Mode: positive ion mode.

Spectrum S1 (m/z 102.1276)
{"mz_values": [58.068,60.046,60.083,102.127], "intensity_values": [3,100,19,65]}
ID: Tentative composition C6H16N+. Observed at 1.9 min.

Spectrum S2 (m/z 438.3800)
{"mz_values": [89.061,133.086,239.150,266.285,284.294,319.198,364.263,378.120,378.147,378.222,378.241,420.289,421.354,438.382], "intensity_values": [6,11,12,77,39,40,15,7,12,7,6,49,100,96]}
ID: The ion is C23H52NO6+. A better scan would help confirm this. Observed at 1.9 min.

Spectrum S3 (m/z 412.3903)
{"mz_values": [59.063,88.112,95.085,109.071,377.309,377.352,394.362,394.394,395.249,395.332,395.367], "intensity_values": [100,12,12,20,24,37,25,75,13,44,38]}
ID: Neutral losses: H2O + NH3 to 377.352. By mass alone: 88.112 C5H14N+. Observed at 1.9 min.

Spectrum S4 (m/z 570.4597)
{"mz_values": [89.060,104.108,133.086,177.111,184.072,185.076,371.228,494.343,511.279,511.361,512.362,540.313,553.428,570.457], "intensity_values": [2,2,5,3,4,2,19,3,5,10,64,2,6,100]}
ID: Ion C29H64NO9+, likely [M+NH4]+ of C29H60O9; structure open. Observed at 1.9 min.

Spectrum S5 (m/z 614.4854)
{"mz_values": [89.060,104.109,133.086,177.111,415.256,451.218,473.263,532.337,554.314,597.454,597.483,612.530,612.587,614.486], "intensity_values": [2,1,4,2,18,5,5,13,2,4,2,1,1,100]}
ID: Ion C31H68NO10+, likely [M+NH4]+ of C31H64O10; structure open. Observed at 1.9 min.
Peak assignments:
- 89.060 C4H9O2+
- 133.086 C6H13O3+
- 177.111 C8H17O4+
- 415.256 C18H39O10+
- 597.454 C31H65O10+
- 614.486 precursor
Candidates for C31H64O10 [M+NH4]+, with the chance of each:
- CCCCCCCCCCCCCOCCOCCOCCOCCOCCOCCOCCOCCOCCO (17%)
- CC(C)CCCCCCCCCCOCCOCCOCCOCCOCCOCCOCCOCCOCCO (7%)
- CCCCCCCCCCCC(C)OCCOCCOCCOCCOCCOCCOCCOCCOCCO (in silico) (6%)
- something else (70%)

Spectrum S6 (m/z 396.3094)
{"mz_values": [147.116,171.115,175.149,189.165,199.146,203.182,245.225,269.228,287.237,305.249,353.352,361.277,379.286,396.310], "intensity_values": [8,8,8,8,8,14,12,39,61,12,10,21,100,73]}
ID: Tentatively the lipid MG 20:4 (C23H38O4, [M+NH4]+). Observed at 2.1 min.
Peak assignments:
- 147.116 C11H15+
- 175.149 C13H19+
- 189.165 C14H21+
- 245.225 C18H29+
- 269.228 C20H29+
- 287.237 C20H31O+
- 305.249 C20H33O2+
- 379.286 C23H39O4+
- 396.310 precursor

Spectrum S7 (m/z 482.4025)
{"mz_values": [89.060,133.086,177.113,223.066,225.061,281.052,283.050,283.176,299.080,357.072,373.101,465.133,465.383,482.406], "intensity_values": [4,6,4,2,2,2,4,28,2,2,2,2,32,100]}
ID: Ion C25H56NO7+, likely [M+NH4]+ of C25H52O7; structure open. A better scan would help confirm this. Observed at 2.1 min.
Peak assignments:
- 283.176 C12H27O7+
- 482.406 precursor
Candidates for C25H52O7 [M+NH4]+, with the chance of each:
- CCCCCCCCCCCCCOCCOCCOCCOCCOCCOCCO (23%)
- CCCCCCCCCCCC(C)OCCOCCOCCOCCOCCOCCO (in silico) (4%)
- something else (73%)

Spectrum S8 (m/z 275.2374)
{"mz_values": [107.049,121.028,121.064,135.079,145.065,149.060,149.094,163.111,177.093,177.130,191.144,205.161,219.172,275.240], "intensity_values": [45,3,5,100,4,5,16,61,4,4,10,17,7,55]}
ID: Tentative formulas, best first: C19H31O+, score 0.86. Under C19H31O+: fragment formulas: 191.144 C13H19O+, 163.111 C11H15O+, 135.079 C9H11O+, 107.049 C7H7O+. Observed at 2.2 min.

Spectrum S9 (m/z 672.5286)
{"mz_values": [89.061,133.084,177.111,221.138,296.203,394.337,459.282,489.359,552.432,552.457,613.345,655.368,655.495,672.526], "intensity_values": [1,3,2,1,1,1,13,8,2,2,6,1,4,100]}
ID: Tentative composition C34H74NO11+. A better scan would help confirm this. Observed at 2.2 min.

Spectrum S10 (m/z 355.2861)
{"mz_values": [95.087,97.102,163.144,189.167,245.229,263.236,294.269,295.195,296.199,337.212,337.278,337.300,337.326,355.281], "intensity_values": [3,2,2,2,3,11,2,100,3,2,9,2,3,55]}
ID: The ion is C21H39O4+. A better scan would help confirm this. Some main peaks are unassigned, so the spectrum may be mixed. Observed at 2.2 min.

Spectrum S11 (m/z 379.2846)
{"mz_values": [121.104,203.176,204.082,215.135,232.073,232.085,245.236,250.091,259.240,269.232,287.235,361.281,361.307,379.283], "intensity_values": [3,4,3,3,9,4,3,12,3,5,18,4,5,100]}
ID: Tentative composition C23H39O4+. Observed at 2.2 min.

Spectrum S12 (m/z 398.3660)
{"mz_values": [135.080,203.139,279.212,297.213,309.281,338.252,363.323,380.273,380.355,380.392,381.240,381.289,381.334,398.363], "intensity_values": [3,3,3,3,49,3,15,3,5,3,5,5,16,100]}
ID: Tentative composition C24H48NO3+. A better scan would help confirm this. Observed at 2.2 min.
Peak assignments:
- 135.080 C9H11O+
- 309.281 C20H37O2+
- 363.323 C24H43O2+
- 381.334 C24H45O3+
- 398.363 precursor

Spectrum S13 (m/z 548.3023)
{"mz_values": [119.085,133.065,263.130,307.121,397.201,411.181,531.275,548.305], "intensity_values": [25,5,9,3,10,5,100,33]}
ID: Ion C33H42NO6+, likely [M+NH4]+ of C33H38O6; structure open. Observed at 2.2 min.
Peak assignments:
- 119.085 C9H11+
- 133.065 C9H9O+
- 397.201 C24H29O5+
- 411.181 C24H27O6+
- 531.275 C33H39O6+
- 548.305 precursor

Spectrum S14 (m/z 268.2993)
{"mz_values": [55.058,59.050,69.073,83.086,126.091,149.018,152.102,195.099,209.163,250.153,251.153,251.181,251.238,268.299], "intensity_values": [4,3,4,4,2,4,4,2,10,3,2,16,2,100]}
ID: Tentative composition C18H38N+. A better scan would help confirm this. Observed at 2.2 min.

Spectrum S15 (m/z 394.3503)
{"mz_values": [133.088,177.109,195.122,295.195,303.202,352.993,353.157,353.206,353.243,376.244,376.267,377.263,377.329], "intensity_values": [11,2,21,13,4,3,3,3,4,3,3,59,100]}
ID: Tentative composition C21H48NO5+. Observed at 2.3 min.
Peak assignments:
- 195.122 C8H19O5+
- 377.329 C21H45O5+
Candidates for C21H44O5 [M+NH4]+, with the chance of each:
- 2-[2-[2-(2-tridecoxyethoxy)ethoxy]ethoxy]ethanol, CCCCCCCCCCCCCOCCOCCOCCOCCO (46%)
- something else (54%)

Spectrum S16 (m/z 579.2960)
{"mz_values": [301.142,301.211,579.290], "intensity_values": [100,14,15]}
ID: The ion is C32H44NaO8+. A better scan would help confirm this. Observed at 2.3 min.

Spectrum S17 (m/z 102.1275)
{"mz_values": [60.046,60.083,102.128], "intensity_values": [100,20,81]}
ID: Tentative composition C6H16N+. Observed at 2.3 min.

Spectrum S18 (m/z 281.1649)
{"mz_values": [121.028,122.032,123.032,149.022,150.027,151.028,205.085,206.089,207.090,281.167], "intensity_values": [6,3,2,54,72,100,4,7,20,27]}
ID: Tentative composition C16H23O4+. The selected precursor is its M+2 isotope peak. Observed at 2.3 min.

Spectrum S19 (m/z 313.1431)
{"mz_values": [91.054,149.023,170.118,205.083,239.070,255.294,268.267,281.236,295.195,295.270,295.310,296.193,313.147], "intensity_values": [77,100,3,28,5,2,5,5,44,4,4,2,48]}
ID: Likely Benzyl butyl phthalate, CCCCOC(=O)c1ccccc1C(=O)OCc1ccccc1 or a close isomer (C19H20O4, [M+H]+). A better scan would help confirm this. Observed at 2.3 min.
Peak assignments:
- 91.054 C7H7+
- 149.023 C8H5O3+
- 239.070 C15H11O3+
- 313.147 precursor
Candidates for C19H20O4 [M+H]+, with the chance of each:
- Benzyl butyl phthalate, CCCCOC(=O)c1ccccc1C(=O)OCc1ccccc1 (79%)
- something else (21%)

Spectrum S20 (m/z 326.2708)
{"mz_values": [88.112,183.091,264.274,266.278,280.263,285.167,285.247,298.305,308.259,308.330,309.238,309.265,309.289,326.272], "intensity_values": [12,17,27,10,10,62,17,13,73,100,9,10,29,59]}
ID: Tentative composition C19H36NO3+. Observed at 2.3 min.

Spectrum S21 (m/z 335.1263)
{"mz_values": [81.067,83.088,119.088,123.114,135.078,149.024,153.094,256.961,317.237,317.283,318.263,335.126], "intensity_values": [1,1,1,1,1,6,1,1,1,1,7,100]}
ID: Tentative composition C19H20NaO4+. Observed at 2.3 min.

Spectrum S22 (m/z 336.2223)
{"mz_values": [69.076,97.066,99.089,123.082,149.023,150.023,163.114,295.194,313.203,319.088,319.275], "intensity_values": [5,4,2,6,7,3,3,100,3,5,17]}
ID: Tentative formulas, best first: C16H34NO4S+, score 0.09. Observed at 2.3 min.

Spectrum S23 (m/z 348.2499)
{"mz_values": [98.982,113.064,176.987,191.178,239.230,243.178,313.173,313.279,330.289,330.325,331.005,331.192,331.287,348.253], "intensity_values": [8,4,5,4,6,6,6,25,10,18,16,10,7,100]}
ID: Tentative composition C19H35NNaO3+. Another ion of the same compound would help confirm this. Observed at 2.3 min.

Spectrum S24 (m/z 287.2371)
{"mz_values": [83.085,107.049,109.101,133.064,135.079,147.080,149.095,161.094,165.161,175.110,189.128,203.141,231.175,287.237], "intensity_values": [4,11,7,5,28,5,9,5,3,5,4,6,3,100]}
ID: Ion C20H31O+, likely [M+H]+ of C20H30O; structure open. Observed at 2.3 min.
Peak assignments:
- 83.085 C6H11+
- 107.049 C7H7O+
- 109.101 C8H13+
- 133.064 C9H9O+
- 135.079 C9H11O+
- 147.080 C10H11O+
- 149.095 C10H13O+
- 189.128 C13H17O+
- 231.175 C16H23O+
- 287.237 precursor

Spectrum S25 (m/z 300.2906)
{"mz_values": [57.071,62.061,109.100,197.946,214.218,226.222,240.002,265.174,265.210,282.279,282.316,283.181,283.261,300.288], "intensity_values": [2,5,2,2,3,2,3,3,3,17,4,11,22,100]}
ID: [M+H]+ of C18H37NO2; a weak lead is Palmitoylethanolamide, CCCCCCCCCCCCCCCC(=O)NCCO or something close to it. Observed at 2.3 min.

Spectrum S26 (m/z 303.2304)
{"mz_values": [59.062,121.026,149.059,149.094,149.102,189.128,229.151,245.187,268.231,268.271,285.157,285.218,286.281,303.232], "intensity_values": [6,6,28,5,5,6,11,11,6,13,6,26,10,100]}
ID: Neutral losses: H2O to 285.218. Observed at 2.3 min.

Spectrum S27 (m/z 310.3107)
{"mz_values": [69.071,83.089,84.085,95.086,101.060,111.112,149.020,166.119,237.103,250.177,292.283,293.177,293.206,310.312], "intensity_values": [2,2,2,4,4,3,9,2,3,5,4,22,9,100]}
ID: By mass alone: 95.086 C7H11+, 69.071 C5H9+. Observed at 2.3 min.

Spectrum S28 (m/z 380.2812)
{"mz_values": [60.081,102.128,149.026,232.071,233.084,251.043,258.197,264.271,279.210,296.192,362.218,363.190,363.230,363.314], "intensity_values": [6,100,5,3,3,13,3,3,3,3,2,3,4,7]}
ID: By mass alone: 102.128 C6H16N+, 60.081 C3H10N+. Tentative formulas, best first: C22H38NO4+, score 0.34. Observed at 2.4 min.

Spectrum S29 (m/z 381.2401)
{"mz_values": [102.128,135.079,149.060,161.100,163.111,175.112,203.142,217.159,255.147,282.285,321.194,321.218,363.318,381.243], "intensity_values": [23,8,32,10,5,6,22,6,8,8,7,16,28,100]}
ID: Neutral losses: C2H4O2 to 321.218. By mass alone: 102.128 C6H16N+. Observed at 2.4 min.

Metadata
Species: Mus musculus
Strain: C57BL/6
Treatment: high-fat diet, diet reversed to control
Material: sciatic nerve
Time: 24 weeks of age
Study: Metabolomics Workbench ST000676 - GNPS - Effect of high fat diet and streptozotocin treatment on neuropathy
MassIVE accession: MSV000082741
